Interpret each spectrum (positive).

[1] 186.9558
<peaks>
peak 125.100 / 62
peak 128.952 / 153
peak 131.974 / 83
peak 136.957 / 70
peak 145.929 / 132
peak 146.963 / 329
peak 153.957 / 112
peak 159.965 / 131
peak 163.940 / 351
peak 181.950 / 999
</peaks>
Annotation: Reads as inorganic or metal-containing ion. This scan alone may not settle the call. Estimated probability 0.78. Eluted at 14.8 min.

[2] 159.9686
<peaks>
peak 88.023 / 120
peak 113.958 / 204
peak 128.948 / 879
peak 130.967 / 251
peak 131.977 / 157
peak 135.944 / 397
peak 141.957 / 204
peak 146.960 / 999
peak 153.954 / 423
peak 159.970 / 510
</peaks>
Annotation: Reads as inorganic or metal-containing ion. Estimated probability 0.80. Eluted at 14.8 min.

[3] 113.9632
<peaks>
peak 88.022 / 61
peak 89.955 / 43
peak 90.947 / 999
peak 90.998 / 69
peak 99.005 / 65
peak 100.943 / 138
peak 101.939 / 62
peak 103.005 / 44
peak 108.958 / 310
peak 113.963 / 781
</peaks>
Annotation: Reads as inorganic or metal-containing ion. Estimated probability 0.80. Eluted at 14.8 min.

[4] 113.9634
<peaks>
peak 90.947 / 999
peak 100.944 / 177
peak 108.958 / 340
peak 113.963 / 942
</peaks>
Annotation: Reads as inorganic or metal-containing ion. Estimated probability 0.80. Eluted at 14.9 min.

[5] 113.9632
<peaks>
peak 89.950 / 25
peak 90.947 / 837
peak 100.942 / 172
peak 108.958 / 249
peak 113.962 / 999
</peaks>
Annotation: Reads as inorganic or metal-containing ion. Estimated probability 0.80. Eluted at 14.8 min.

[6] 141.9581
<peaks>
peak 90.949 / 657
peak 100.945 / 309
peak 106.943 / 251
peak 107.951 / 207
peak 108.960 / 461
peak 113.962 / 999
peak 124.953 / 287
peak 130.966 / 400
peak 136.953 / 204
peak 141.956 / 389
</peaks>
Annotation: Reads as inorganic or metal-containing ion. Estimated probability 0.80. Eluted at 14.9 min.

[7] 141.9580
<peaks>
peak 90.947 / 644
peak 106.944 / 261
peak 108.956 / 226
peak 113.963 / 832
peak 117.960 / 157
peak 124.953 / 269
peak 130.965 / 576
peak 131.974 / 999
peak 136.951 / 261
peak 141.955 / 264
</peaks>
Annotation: Reads as inorganic or metal-containing ion. Estimated probability 0.80. Eluted at 14.9 min.

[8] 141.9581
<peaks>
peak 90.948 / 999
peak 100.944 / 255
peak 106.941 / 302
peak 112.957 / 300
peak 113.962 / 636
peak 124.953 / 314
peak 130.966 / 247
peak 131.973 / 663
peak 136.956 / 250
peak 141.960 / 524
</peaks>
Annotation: Reads as inorganic or metal-containing ion. Estimated probability 0.80. Eluted at 14.9 min.

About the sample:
Organism: Citrus sinensis
Instrument: maXis 4G
Sample metadata: material: leaf; extract: ethanol (100%)
Title: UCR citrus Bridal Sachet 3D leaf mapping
